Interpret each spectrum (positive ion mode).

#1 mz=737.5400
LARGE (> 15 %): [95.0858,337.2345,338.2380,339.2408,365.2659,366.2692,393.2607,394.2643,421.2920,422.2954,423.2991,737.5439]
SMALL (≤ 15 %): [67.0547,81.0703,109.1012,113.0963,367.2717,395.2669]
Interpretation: Low-mass fragments fit 113.0963 C7H13O+, 109.1012 C8H13+, 95.0858 C7H11+, 81.0703 C6H9+, 67.0547 C5H7+. No formula scored well. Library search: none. tR 7.4 min.

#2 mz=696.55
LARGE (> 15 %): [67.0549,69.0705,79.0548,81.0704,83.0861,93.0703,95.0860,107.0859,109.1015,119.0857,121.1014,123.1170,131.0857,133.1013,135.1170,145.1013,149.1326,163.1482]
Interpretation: Low-mass fragments fit 163.1482 C12H19+, 149.1326 C11H17+, 145.1013 C11H13+, 133.1013 C10H13+, 131.0857 C10H11+, 119.0857 C9H11+, 109.1015 C8H13+, 107.0859 C8H11+, 95.0860 C7H11+, 93.0703 C7H9+, 83.0861 C6H11+, 81.0704 C6H9+, 79.0548 C6H7+, 69.0705 C5H9+, 67.0549 C5H7+. No formula scored well. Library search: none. tR 7.4 min.

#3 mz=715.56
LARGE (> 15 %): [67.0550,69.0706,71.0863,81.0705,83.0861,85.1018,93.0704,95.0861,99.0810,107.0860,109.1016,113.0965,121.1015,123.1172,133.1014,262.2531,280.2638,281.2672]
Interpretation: Low-mass fragments fit 133.1014 C10H13+, 113.0965 C7H13O+, 109.1016 C8H13+, 107.0860 C8H11+, 99.0810 C6H11O+, 95.0861 C7H11+, 93.0704 C7H9+, 85.1018 C6H13+, 83.0861 C6H11+, 81.0705 C6H9+. No formula scored well. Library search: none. tR 7.4 min.

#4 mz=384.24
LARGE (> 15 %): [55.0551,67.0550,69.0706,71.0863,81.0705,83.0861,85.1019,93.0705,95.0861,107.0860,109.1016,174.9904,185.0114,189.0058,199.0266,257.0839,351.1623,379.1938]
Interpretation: Low-mass fragments fit 109.1016 C8H13+, 107.0860 C8H11+, 95.0861 C7H11+, 93.0705 C7H9+, 83.0861 C6H11+, 81.0705 C6H9+. No formula scored well. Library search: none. tR 7.4 min.

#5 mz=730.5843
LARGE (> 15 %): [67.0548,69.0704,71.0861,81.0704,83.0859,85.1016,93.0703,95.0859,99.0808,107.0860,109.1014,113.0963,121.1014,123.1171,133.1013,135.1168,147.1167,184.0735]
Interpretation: Low-mass fragments fit 147.1167 C11H15+, 133.1013 C10H13+, 113.0963 C7H13O+, 109.1014 C8H13+, 107.0860 C8H11+, 99.0808 C6H11O+, 95.0859 C7H11+, 93.0703 C7H9+, 85.1016 C6H13+, 83.0859 C6H11+, 81.0704 C6H9+, 71.0861 C5H11+, 69.0704 C5H9+, 67.0548 C5H7+. No formula scored well. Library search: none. tR 7.4 min.

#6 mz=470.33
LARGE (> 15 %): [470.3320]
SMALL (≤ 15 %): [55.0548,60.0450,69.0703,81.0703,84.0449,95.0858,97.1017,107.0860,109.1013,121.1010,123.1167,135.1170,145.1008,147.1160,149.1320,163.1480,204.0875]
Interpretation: Low-mass fragments fit 163.1480 C12H19+, 109.1013 C8H13+, 107.0860 C8H11+, 97.1017 C7H13+, 95.0858 C7H11+, 84.0449 C4H6NO+, 81.0703 C6H9+, 69.0703 C5H9+, 60.0450 C2H6NO+, 55.0548 C4H7+. Commonly read as 84.0449 (glutamate or glutamine fragment), though other structures fit. No formula scored well. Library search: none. tR 7.4 min.

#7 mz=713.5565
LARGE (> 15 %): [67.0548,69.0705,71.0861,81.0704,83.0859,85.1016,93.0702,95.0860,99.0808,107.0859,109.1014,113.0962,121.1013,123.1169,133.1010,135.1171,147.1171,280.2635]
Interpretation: Low-mass fragments fit 147.1171 C11H15+, 133.1010 C10H13+, 113.0962 C7H13O+, 109.1014 C8H13+, 107.0859 C8H11+, 99.0808 C6H11O+, 95.0860 C7H11+, 93.0702 C7H9+, 85.1016 C6H13+, 83.0859 C6H11+, 81.0704 C6H9+, 71.0861 C5H11+, 69.0705 C5H9+, 67.0548 C5H7+. No formula scored well. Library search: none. tR 7.4 min.

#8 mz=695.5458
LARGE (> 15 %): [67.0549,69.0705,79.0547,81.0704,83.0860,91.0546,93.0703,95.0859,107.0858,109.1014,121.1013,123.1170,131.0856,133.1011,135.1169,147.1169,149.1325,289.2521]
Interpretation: Low-mass fragments fit 149.1325 C11H17+, 147.1169 C11H15+, 133.1011 C10H13+, 131.0856 C10H11+, 109.1014 C8H13+, 107.0858 C8H11+, 95.0859 C7H11+, 93.0703 C7H9+, 91.0546 C7H7+, 83.0860 C6H11+, 81.0704 C6H9+, 79.0547 C6H7+, 69.0705 C5H9+, 67.0549 C5H7+. Commonly read as 91.0546 (benzyl or tropylium), though other structures fit. No formula scored well. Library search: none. tR 7.4 min.

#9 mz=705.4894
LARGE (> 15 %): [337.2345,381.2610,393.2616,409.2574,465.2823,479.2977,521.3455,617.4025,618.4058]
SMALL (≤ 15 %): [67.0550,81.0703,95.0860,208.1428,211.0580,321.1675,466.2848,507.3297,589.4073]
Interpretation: Low-mass fragments fit 95.0860 C7H11+, 81.0703 C6H9+. No formula scored well. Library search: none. tR 7.5 min.

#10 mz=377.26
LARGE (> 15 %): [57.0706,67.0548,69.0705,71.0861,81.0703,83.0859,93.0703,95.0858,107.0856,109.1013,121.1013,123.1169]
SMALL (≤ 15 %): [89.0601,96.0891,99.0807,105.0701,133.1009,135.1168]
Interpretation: Low-mass fragments fit 133.1009 C10H13+, 109.1013 C8H13+, 107.0856 C8H11+, 105.0701 C8H9+, 99.0807 C6H11O+, 95.0858 C7H11+, 93.0703 C7H9+, 89.0601 C4H9O2+, 83.0859 C6H11+, 81.0703 C6H9+, 71.0861 C5H11+, 69.0705 C5H9+, 67.0548 C5H7+. No formula scored well. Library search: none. tR 7.5 min.

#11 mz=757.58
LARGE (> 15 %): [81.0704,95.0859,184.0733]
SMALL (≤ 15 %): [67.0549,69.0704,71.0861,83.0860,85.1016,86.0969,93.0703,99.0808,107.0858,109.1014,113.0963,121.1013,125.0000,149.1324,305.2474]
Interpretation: Low-mass fragments fit 113.0963 C7H13O+, 109.1014 C8H13+, 107.0858 C8H11+, 99.0808 C6H11O+, 95.0859 C7H11+, 93.0703 C7H9+, 86.0969 C5H12N+, 85.1016 C6H13+, 81.0704 C6H9+, 71.0861 C5H11+, 67.0549 C5H7+. No formula scored well. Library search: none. tR 7.5 min.

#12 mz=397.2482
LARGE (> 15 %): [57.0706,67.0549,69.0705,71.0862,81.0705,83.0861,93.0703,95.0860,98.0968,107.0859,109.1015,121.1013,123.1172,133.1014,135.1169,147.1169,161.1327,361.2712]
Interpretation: Low-mass fragments fit 161.1327 C12H17+, 147.1169 C11H15+, 133.1014 C10H13+, 109.1015 C8H13+, 107.0859 C8H11+, 98.0968 C6H12N+, 95.0860 C7H11+, 93.0703 C7H9+, 83.0861 C6H11+, 81.0705 C6H9+, 71.0862 C5H11+, 69.0705 C5H9+, 67.0549 C5H7+. No formula scored well. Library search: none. tR 7.5 min.

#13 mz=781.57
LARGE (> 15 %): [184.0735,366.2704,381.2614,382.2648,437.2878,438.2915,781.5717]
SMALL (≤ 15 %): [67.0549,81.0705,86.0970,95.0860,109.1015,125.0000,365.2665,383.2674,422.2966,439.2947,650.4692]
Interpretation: Low-mass fragments fit 109.1015 C8H13+, 95.0860 C7H11+, 86.0970 C5H12N+, 81.0705 C6H9+, 67.0549 C5H7+. No formula scored well. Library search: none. tR 7.5 min.

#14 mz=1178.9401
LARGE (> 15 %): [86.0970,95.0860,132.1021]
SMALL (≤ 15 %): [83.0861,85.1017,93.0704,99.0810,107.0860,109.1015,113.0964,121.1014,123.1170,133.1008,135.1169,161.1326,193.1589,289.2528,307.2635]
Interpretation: Low-mass fragments fit 132.1021 C6H14NO2+, 113.0964 C7H13O+, 109.1015 C8H13+, 95.0860 C7H11+, 93.0704 C7H9+, 86.0970 C5H12N+. Commonly read as 86.0970 (leucine or isoleucine immonium), though other structures fit. No formula scored well. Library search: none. tR 7.6 min.

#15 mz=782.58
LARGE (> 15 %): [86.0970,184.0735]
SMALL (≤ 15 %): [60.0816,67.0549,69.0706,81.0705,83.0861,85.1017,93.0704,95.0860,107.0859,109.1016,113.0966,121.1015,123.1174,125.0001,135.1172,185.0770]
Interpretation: Low-mass fragments fit 109.1016 C8H13+, 95.0860 C7H11+, 86.0970 C5H12N+, 81.0705 C6H9+. No formula scored well. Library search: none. tR 7.6 min.

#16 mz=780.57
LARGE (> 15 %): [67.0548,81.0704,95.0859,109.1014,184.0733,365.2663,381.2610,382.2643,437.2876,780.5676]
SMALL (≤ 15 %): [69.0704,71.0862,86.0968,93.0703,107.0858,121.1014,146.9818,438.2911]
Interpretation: Low-mass fragments fit 109.1014 C8H13+, 107.0858 C8H11+, 95.0859 C7H11+, 93.0703 C7H9+, 86.0968 C5H12N+, 81.0704 C6H9+, 71.0862 C5H11+, 69.0704 C5H9+, 67.0548 C5H7+. No formula scored well. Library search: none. tR 7.6 min.

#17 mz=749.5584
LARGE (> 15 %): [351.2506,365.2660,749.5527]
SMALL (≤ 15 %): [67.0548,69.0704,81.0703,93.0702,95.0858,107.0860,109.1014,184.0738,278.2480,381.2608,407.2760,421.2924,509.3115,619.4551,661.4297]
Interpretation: Low-mass fragments fit 109.1014 C8H13+, 107.0860 C8H11+, 95.0858 C7H11+, 93.0702 C7H9+, 81.0703 C6H9+, 69.0704 C5H9+, 67.0548 C5H7+. No formula scored well. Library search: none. tR 7.6 min.

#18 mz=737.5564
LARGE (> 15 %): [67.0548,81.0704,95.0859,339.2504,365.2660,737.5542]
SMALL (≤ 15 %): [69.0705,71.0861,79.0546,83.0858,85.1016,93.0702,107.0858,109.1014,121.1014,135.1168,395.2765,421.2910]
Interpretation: Low-mass fragments fit 109.1014 C8H13+, 107.0858 C8H11+, 95.0859 C7H11+, 93.0702 C7H9+, 85.1016 C6H13+, 83.0858 C6H11+, 81.0704 C6H9+, 79.0546 C6H7+, 71.0861 C5H11+, 69.0705 C5H9+, 67.0548 C5H7+. No formula scored well. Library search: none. tR 7.6 min.

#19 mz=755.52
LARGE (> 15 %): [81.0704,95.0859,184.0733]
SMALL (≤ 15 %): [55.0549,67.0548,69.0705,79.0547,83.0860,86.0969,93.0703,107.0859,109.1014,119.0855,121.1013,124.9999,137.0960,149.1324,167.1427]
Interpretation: Low-mass fragments fit 149.1324 C11H17+, 109.1014 C8H13+, 107.0859 C8H11+, 95.0859 C7H11+, 93.0703 C7H9+, 86.0969 C5H12N+, 83.0860 C6H11+, 81.0704 C6H9+, 69.0705 C5H9+, 67.0548 C5H7+. No formula scored well. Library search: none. tR 7.6 min.

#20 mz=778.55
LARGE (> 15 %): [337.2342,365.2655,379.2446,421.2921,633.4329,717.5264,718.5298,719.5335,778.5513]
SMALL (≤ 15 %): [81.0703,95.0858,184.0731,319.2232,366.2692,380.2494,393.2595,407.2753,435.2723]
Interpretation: Likely formula C43H78O10 ([M+Na]+, ion C43H78NaO10+). What was isolated is the M+1 isotope of that ion. tR 7.6 min.

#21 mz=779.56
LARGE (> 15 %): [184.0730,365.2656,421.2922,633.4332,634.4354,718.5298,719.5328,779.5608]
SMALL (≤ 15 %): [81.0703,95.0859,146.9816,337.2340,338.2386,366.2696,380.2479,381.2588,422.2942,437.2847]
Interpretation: Low-mass fragments fit 95.0859 C7H11+, 81.0703 C6H9+. No formula scored well. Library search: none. tR 7.6 min.

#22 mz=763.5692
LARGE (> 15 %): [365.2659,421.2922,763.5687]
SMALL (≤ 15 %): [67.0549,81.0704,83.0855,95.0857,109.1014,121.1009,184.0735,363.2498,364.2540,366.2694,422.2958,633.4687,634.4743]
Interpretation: Low-mass fragments fit 95.0857 C7H11+, 81.0704 C6H9+. No formula scored well. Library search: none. tR 7.7 min.

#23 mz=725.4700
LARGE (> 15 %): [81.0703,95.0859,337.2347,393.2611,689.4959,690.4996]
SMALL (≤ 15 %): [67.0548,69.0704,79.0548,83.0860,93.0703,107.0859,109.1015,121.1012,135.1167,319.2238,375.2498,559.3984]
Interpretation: Low-mass fragments fit 109.1015 C8H13+, 107.0859 C8H11+, 95.0859 C7H11+, 93.0703 C7H9+, 81.0703 C6H9+, 67.0548 C5H7+. No formula scored well. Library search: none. tR 7.7 min.

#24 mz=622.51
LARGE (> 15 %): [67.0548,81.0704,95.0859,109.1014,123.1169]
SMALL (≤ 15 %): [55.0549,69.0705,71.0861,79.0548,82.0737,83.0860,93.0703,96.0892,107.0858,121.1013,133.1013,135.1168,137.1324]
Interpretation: Tentative composition C38H69O6+. What was isolated is the M+1 isotope of that ion. tR 7.7 min.

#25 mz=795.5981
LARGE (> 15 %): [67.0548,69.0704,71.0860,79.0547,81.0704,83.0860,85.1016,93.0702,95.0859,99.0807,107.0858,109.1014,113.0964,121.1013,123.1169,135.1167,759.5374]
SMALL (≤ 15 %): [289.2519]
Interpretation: Low-mass fragments fit 113.0964 C7H13O+, 109.1014 C8H13+, 107.0858 C8H11+, 99.0807 C6H11O+, 95.0859 C7H11+, 93.0702 C7H9+, 85.1016 C6H13+, 83.0860 C6H11+, 81.0704 C6H9+, 79.0547 C6H7+, 71.0860 C5H11+, 69.0704 C5H9+, 67.0548 C5H7+. No formula scored well. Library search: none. tR 7.7 min.

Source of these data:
Source: Euphorbiaceae
Mass spectrometer: Q-Exactive Plus
Preparation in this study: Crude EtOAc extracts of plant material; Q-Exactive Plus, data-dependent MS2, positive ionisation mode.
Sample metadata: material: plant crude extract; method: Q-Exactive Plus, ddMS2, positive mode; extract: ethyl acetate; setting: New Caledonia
Study: New Caledonian Euphorbiaceae part1
MassIVE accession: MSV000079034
